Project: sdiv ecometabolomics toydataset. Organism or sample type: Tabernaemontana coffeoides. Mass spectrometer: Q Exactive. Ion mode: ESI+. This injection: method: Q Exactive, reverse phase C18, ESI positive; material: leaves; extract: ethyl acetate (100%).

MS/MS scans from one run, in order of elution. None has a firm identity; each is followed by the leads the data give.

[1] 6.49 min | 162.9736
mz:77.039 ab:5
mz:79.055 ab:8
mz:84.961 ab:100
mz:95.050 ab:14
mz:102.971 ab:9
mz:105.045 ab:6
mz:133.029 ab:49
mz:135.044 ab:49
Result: Probably not a sample metabolite as such: calcium adduct ion, CaC3H7O3S+. Confidence 0.60.

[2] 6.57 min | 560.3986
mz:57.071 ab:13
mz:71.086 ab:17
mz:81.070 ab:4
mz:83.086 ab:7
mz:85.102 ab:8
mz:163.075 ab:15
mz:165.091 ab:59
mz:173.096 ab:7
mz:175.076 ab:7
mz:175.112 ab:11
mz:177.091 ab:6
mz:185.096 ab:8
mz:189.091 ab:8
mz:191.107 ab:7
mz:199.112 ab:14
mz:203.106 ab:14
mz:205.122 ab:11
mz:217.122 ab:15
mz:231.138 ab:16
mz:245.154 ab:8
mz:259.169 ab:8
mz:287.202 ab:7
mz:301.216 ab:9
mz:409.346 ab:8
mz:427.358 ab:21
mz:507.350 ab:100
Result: Ranked ion formulas (unconfirmed): C33H54NO6+ (score 0.15, explains 100%). Low-mass fragments fit 85.102 C6H13+, 83.086 C6H11+, 71.086 C5H11+, 57.071 C4H9+.

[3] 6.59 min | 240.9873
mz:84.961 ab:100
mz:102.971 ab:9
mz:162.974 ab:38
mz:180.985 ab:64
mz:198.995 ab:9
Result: Likely inorganic or metal-containing ion. Confidence 0.80.

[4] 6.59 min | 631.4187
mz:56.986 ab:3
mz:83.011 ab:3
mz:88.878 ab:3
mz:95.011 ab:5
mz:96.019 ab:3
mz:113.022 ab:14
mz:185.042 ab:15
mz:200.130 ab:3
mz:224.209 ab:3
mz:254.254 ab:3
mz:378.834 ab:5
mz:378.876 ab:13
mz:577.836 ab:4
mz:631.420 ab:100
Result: C35H60NaO8+; most likely C35H60O8 as [M+Na]+. No structure assigned. This ion alone may not settle the call. Confidence 0.86.
Annotated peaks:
- 83.011 = C2H4NaO2+
- 95.011 = C3H4NaO2+
- 113.022 = C3H6NaO3+
- 185.042 = C6H10NaO5+
- 631.420 = precursor

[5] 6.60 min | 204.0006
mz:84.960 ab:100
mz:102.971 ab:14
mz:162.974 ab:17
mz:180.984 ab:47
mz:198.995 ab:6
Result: Likely inorganic or metal-containing ion. Confidence 0.80.

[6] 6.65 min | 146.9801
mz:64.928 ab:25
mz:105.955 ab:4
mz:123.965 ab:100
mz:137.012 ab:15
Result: Probably not a sample metabolite as such: magnesium adduct ion, MgC2H4N2O2Cl+. Confidence 0.69.

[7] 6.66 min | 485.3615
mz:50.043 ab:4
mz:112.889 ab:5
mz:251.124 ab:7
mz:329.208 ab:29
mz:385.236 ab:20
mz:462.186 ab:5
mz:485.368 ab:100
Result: The ion is C31H49O4+. This scan alone may not settle the call.

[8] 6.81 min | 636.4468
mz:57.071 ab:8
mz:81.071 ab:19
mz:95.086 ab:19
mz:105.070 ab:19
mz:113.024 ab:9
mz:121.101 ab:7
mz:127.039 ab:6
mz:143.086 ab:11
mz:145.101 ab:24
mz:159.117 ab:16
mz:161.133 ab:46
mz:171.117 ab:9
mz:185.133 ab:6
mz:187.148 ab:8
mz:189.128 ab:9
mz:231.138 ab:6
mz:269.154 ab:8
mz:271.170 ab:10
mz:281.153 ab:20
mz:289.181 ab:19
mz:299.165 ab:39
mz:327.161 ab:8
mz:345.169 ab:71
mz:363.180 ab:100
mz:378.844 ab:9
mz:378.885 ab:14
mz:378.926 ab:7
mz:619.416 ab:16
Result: Best ion formula, uncertain: C36H62NO8+. Confidence 0.78.
Annotated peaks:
- 57.071 = C4H9+
- 81.071 = C6H9+
- 95.086 = C7H11+
- 105.070 = C8H9+
- 113.024 = C5H5O3+
- 121.101 = C9H13+
- 127.039 = C6H7O3+
- 143.086 = C11H11+
- 145.101 = C11H13+
- 159.117 = C12H15+
- 161.133 = C12H17+
- 171.117 = C13H15+
- 185.133 = C14H17+
- 187.148 = C14H19+
- 189.128 = C13H17O+
- 231.138 = C15H19O2+
- 269.154 = C18H21O2+
- 271.170 = C18H23O2+
- 281.153 = C19H21O2+
- 289.181 = C18H25O3+
- 299.165 = C19H23O3+
- 327.161 = C20H23O4+
- 345.169 = C20H25O5+
- 363.180 = C20H27O6+

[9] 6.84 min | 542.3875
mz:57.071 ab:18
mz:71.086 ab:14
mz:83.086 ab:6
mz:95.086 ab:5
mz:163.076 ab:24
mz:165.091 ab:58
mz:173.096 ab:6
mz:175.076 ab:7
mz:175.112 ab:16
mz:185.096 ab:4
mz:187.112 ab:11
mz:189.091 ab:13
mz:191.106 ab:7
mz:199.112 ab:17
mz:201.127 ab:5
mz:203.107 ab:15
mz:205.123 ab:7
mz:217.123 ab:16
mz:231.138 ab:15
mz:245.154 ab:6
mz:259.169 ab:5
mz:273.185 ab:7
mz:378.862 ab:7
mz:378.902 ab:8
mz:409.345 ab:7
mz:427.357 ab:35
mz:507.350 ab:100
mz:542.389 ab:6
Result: Ranked ion formulas (unconfirmed): C30H56NO5S+ (score 0.29, explains 93%); C33H52NO5+ (score 0.09, explains 93%). Precursor loses H2O + NH3 to 507.350. Low-mass fragments fit 95.086 C7H11+, 83.086 C6H11+, 71.086 C5H11+, 57.071 C4H9+.

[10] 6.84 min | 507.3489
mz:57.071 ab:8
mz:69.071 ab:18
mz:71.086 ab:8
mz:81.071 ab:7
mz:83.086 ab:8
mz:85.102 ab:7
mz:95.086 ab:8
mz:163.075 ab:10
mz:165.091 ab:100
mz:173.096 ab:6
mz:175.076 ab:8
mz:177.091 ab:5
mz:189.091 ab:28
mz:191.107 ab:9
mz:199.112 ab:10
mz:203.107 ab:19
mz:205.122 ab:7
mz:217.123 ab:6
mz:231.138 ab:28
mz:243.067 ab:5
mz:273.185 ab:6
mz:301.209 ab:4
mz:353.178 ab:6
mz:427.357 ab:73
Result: Ranked ion formulas (unconfirmed): C33H47O4+ (score 0.34, explains 100%). Low-mass fragments fit 95.086 C7H11+, 85.102 C6H13+, 83.086 C6H11+, 81.071 C6H9+, 71.086 C5H11+, 69.071 C5H9+, 57.071 C4H9+.

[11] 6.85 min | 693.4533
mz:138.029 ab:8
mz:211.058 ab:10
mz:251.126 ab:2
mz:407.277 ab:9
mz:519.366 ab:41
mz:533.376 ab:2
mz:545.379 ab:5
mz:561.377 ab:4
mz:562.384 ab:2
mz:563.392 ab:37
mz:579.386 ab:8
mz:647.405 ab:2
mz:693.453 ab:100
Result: Best ion formula, uncertain: C37H66NaO10+. This ion alone may not settle the call. Confidence 0.53.
Annotated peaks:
- 211.058 = C8H12NaO5+
- 251.126 = C12H20NaO4+
- 407.277 = C22H40NaO5+
- 545.379 = C31H54NaO6+
- 561.377 = C31H54NaO7+
- 579.386 = C31H56NaO8+
- 693.453 = precursor

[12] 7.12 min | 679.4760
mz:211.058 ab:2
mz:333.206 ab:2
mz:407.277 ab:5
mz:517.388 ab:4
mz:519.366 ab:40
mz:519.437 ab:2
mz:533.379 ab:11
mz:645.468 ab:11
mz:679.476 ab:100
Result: C37H68NaO9+; most likely C37H68O9 as [M+Na]+. No structure assigned. This scan alone may not settle the call. Confidence 0.91.
Annotated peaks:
- 211.058 = C8H12NaO5+
- 517.388 = C30H54NaO5+
- 519.366 = C29H52NaO6+
- 519.437 = C31H60NaO4+
- 533.379 = C30H54NaO6+
- 679.476 = precursor

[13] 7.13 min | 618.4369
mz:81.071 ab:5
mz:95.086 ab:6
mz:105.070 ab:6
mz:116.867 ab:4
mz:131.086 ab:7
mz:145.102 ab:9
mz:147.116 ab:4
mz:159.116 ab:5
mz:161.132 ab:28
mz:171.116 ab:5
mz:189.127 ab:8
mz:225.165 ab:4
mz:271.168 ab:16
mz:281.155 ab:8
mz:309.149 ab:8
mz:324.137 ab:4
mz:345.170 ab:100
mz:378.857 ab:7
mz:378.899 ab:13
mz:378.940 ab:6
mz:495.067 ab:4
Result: Ranked ion formulas (unconfirmed): C36H60NO7+ (score 0.31, explains 79%). Low-mass fragments fit 145.102 C11H13+, 105.070 C8H9+, 95.086 C7H11+, 81.071 C6H9+.

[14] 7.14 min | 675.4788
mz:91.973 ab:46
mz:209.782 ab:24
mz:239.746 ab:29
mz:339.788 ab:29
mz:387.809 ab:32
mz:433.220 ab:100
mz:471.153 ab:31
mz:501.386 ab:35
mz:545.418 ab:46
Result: Best ion formula, uncertain: C38H68NaO8+. This ion alone may not settle the call.

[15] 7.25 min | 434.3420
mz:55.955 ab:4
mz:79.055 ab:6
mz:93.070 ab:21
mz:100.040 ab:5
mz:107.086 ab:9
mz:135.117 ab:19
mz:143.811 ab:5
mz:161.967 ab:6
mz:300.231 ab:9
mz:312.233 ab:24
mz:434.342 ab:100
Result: Ranked ion formulas (unconfirmed): C30H44NO+ (score 0.79, explains 71%). The first would be C30H43NO as [M+H]+. Under C30H44NO+: main product ions: 312.233 C21H30NO+, 300.231 C20H30NO+, 135.117 C10H15+, 107.086 C8H11+, 93.070 C7H9+, 79.055 C6H7+.

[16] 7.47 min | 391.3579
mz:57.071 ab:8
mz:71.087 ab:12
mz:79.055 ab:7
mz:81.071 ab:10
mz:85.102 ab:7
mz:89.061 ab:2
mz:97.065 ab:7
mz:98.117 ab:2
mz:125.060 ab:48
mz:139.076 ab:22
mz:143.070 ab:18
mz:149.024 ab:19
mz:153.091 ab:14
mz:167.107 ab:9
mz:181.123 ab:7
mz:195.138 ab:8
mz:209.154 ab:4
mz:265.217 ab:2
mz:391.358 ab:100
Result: Best ion formula, uncertain: C26H47O2+. Confidence 0.74.
Annotated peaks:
- 57.071 = C4H9+
- 71.087 = C5H11+
- 79.055 = C6H7+
- 81.071 = C6H9+
- 85.102 = C6H13+
- 97.065 = C6H9O+
- 125.060 = C7H9O2+
- 139.076 = C8H11O2+
- 153.091 = C9H13O2+
- 167.107 = C10H15O2+
- 181.123 = C11H17O2+
- 195.138 = C12H19O2+
- 209.154 = C13H21O2+
- 265.217 = C17H29O2+
- 391.358 = precursor

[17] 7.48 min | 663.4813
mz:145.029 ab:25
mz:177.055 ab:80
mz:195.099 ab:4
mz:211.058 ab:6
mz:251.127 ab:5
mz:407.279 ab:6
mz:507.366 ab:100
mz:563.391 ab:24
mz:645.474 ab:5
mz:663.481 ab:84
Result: Ranked ion formulas (unconfirmed): C37H68NaO8+ (score 0.36, explains 88%).

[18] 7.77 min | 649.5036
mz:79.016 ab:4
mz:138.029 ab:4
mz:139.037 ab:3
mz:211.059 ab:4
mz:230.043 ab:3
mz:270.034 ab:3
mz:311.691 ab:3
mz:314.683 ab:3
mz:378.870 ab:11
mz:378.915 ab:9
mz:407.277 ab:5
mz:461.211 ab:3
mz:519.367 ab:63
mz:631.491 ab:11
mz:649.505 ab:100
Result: Best ion formula, uncertain: C37H70NaO7+.
Annotated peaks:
- 79.016 = C3H4NaO+
- 139.037 = C5H8NaO3+
- 407.277 = C22H40NaO5+
- 519.367 = C29H52NaO6+
- 631.491 = C37H68NaO6+
- 649.505 = precursor

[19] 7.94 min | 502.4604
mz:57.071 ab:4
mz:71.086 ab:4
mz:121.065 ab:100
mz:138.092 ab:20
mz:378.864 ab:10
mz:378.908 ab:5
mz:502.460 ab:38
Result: Tentatively N-[2-(4-hydroxyphenyl)ethyl]pentacosanamide, CCCCCCCCCCCCCCCCCCCCCCCCC(=O)NCCc1ccc(O)cc1 or a related isomer (C33H59NO2, [M+H]+). Confidence 0.50.
Chance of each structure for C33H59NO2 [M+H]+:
- N-[2-(4-hydroxyphenyl)ethyl]pentacosanamide, CCCCCCCCCCCCCCCCCCCCCCCCC(=O)NCCc1ccc(O)cc1: 0.50
- not listed: 0.50
Annotated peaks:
- 57.071 = C4H9+
- 71.086 = C5H11+
- 121.065 = C8H9O+
- 138.092 = C8H12NO+
- 502.460 = precursor
